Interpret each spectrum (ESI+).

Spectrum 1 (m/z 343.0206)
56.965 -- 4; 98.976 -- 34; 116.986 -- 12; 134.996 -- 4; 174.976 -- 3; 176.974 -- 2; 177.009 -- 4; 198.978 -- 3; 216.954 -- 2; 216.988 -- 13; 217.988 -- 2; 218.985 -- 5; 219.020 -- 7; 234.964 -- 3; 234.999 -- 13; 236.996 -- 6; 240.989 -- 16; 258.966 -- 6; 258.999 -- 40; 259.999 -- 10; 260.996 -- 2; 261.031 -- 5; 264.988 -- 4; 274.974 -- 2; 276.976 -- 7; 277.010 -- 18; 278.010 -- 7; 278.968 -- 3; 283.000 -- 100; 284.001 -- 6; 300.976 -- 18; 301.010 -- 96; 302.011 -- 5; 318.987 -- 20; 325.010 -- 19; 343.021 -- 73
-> Reads as metal adduct ion. Collision energy 27.5.

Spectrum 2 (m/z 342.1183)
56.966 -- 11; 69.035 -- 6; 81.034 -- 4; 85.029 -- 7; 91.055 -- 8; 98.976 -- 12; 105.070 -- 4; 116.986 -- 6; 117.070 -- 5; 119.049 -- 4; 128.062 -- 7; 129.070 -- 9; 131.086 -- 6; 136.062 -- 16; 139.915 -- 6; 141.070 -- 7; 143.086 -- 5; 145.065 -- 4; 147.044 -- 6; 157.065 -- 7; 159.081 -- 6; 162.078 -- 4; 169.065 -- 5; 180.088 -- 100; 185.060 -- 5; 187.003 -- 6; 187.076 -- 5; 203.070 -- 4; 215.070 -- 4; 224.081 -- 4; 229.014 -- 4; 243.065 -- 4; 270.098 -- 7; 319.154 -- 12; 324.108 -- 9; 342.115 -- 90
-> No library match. No formula scored well. Small ions: 141.070 C11H9+, 136.062 C5H6N5+, 131.086 C10H11+, 129.070 C10H9+, 117.070 C9H9+, 91.055 C7H7+, 85.029 C4H5O2+. Collision energy 27.5.

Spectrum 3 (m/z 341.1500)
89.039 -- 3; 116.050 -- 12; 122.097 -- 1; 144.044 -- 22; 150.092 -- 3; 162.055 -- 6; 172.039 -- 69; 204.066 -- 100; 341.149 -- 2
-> Ion C19H21N2O4+, likely [M+H]+ of C19H20N2O4; structure open. Collision energy 27.5.
Annotated peaks: 116.050 C8H6N+; 144.044 C9H6NO+; 162.055 C9H8NO2+; 172.039 C10H6NO2+; 204.066 C11H10NO3+; 341.149 C19H21N2O4+ (precursor)

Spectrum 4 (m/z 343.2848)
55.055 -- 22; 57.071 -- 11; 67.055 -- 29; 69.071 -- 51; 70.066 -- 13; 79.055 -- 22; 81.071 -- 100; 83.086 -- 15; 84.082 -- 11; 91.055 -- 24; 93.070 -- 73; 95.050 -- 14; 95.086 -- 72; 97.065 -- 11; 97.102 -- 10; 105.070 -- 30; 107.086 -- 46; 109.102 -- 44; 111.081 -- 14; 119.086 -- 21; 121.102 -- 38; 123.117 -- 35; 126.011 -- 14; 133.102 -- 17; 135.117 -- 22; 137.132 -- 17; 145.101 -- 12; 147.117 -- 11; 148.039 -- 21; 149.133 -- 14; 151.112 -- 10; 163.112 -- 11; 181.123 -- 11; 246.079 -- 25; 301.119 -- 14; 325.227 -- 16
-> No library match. No formula scored well. Small ions: 137.132 C10H17+, 135.117 C10H15+, 133.102 C10H13+, 123.117 C9H15+, 121.102 C9H13+, 119.086 C9H11+, 111.081 C7H11O+, 109.102 C8H13+, 107.086 C8H11+, 105.070 C8H9+, 97.102 C7H13+, 97.065 C6H9O+, 95.086 C7H11+, 93.070 C7H9+, 91.055 C7H7+, 83.086 C6H11+, 81.071 C6H9+, 79.055 C6H7+. Collision energy 27.5.

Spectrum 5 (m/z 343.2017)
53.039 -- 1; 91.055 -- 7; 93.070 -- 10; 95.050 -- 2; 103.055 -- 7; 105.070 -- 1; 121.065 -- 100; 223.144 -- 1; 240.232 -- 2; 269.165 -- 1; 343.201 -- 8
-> Tentative composition C20H27N2O3+. Collision energy 27.5.
Annotated peaks: 91.055 C7H7+; 93.070 C7H9+; 103.055 C8H7+; 121.065 C8H9O+; 343.201 C20H27N2O3+ (precursor)

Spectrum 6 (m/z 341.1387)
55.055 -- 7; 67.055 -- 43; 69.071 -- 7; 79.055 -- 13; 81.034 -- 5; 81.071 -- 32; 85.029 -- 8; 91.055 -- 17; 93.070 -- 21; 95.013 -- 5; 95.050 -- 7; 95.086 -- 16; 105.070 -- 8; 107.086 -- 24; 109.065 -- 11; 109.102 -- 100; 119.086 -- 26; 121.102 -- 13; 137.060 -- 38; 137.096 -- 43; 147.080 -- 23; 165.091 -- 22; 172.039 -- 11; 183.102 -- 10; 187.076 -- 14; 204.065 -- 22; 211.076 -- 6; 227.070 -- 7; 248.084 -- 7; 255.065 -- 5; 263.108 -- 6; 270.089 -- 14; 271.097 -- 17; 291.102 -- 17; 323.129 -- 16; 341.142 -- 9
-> Tentative composition C20H21O5+. Collision energy 27.5.
Annotated peaks: 55.055 C4H7+; 67.055 C5H7+; 69.071 C5H9+; 79.055 C6H7+; 81.034 C5H5O+; 81.071 C6H9+; 85.029 C4H5O2+; 91.055 C7H7+; 93.070 C7H9+; 95.013 C5H3O2+; 95.050 C6H7O+; 95.086 C7H11+; 105.070 C8H9+; 107.086 C8H11+; 109.065 C7H9O+; 109.102 C8H13+; 119.086 C9H11+; 121.102 C9H13+; 137.060 C8H9O2+; 137.096 C9H13O+; 147.080 C10H11O+; 165.091 C10H13O2+; 183.102 C10H15O3+; 187.076 C12H11O2+; 211.076 C14H11O2+; 255.065 C15H11O4+ (loss of C5H10O); 263.108 C18H15O2+ (loss of C2H6O3); 270.089 C16H14O4+•; 271.097 C16H15O4+ (loss of C4H6O); 291.102 C19H15O3+ (loss of CH6O2); 323.129 C20H19O4+ (loss of H2O); 341.142 C20H21O5+ (precursor)

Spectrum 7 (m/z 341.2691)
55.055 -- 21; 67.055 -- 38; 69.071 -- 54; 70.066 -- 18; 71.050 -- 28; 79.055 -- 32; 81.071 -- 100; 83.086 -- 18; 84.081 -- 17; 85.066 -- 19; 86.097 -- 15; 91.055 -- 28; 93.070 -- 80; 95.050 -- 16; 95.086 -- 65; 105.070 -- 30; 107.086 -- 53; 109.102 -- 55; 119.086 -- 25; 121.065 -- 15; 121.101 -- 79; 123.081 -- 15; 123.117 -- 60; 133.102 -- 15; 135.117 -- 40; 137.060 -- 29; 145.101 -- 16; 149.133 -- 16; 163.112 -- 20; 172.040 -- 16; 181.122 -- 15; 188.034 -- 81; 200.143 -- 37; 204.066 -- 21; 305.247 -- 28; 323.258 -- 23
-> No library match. No formula scored well. Small ions: 149.133 C11H17+, 135.117 C10H15+, 133.102 C10H13+, 123.117 C9H15+, 123.081 C8H11O+, 121.101 C9H13+, 121.065 C8H9O+, 119.086 C9H11+, 109.102 C8H13+, 107.086 C8H11+, 105.070 C8H9+, 95.086 C7H11+, 95.050 C6H7O+, 93.070 C7H9+, 91.055 C7H7+, 86.097 C5H12N+, 85.066 C5H9O+, 84.081 C5H10N+, 83.086 C6H11+, 81.071 C6H9+, 79.055 C6H7+, 71.050 C4H7O+. Collision energy 27.5.

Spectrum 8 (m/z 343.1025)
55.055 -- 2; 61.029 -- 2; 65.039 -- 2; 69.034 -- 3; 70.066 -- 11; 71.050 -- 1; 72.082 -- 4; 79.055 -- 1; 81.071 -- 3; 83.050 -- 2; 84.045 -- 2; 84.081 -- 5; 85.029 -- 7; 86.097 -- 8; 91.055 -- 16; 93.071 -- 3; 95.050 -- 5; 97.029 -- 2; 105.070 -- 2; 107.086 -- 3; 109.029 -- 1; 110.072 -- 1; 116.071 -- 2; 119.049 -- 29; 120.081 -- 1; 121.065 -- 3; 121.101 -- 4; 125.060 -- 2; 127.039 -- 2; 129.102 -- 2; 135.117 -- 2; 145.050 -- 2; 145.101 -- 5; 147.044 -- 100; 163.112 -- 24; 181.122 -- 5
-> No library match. No formula scored well. Small ions: 91.055 C7H7+, 86.097 C5H12N+, 85.029 C4H5O2+. Collision energy 27.5.

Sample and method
Study organism: Sedum alfredii
MS platform: Q Exactive
Title: Reference metabolome of Sedum alfredii, several tissues, redundant spectra removed
